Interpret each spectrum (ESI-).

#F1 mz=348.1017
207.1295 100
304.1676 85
Best ion formula, uncertain: C16H18N3O4S-. A better scan would help confirm this. Some main peaks are unassigned, so the spectrum may be mixed. Elutes at 20.7 min. Collision energy 35.

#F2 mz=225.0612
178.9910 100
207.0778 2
Best ion formula, uncertain: C7H13O8-. Some main peaks are unassigned, so the spectrum may be mixed. Elutes at 20.8 min. Collision energy 35.

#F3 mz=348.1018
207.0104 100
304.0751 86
[M-H]- of C16H19N3O4S; a weak lead is Ampicillin, CC1(C)SC2C(NC(=O)C(N)c3ccccc3)C(=O)N2C1C(=O)O or something close to it. A better scan would help confirm this. Elutes at 20.8 min. Collision energy 35.
Candidates for C16H19N3O4S [M-H]-, with the chance of each: Ampicillin, CC1(C)SC2C(NC(=O)C(N)c3ccccc3)C(=O)N2C1C(=O)O (0.56); CC1(C)SC2CN(NC(=O)Cc3ccccc3)C(=O)N2C1C(=O)O (0.06); Penicillin T, CC1(C)SC2C(NC(=O)Cc3ccc(N)cc3)C(=O)N2C1C(=O)O (0.06); cephradine, CC1=C(C(=O)O)N2C(=O)C(NC(=O)C(N)C3=CCC=CC3)C2SC1 (0.04); not listed (0.28)
Assigned peaks: 304.0751 C14H14N3O3S- loss of C2H4O

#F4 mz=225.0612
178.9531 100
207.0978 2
Best ion formula, uncertain: C7H13O8-. Another ion of the same compound would help confirm this. Some main peaks are unassigned, so the spectrum may be mixed. Elutes at 20.8 min. Collision energy 35.

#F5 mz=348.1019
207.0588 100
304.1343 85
[M-H]- of C16H19N3O4S; a weak lead is Ampicillin, CC1(C)SC2C(NC(=O)C(N)c3ccccc3)C(=O)N2C1C(=O)O or something close to it. Elutes at 20.8 min. Collision energy 35.
Candidates for C16H19N3O4S [M-H]-, with the chance of each: Ampicillin, CC1(C)SC2C(NC(=O)C(N)c3ccccc3)C(=O)N2C1C(=O)O (0.60); CC1(C)SC2CN(NC(=O)Cc3ccccc3)C(=O)N2C1C(=O)O (0.07); Penicillin T, CC1(C)SC2C(NC(=O)Cc3ccc(N)cc3)C(=O)N2C1C(=O)O (0.07); cephradine, CC1=C(C(=O)O)N2C(=O)C(NC(=O)C(N)C3=CCC=CC3)C2SC1 (0.05); not listed (0.21)
Assigned peaks: 207.0588 C10H11N2OS-

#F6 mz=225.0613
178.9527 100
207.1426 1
Best ion formula, uncertain: C7H13O8-. Some main peaks are unassigned, so the spectrum may be mixed. Elutes at 20.9 min. Collision energy 35.

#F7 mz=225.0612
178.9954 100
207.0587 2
Best ion formula, uncertain: C7H13O8-. Another ion of the same compound would help confirm this. Some main peaks are unassigned, so the spectrum may be mixed. Elutes at 21.0 min. Collision energy 35.

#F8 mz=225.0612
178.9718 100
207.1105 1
Best ion formula, uncertain: C7H13O8-. Some main peaks are unassigned, so the spectrum may be mixed. Elutes at 21.1 min. Collision energy 35.

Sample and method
Listed for the study as a whole: Jatropha curcas, blank sample
MS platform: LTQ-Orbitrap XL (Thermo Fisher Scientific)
Sample: tissue: fruit; organism: Jatropha curcas; isolate: KDRI2022_SE15_JC0003
Data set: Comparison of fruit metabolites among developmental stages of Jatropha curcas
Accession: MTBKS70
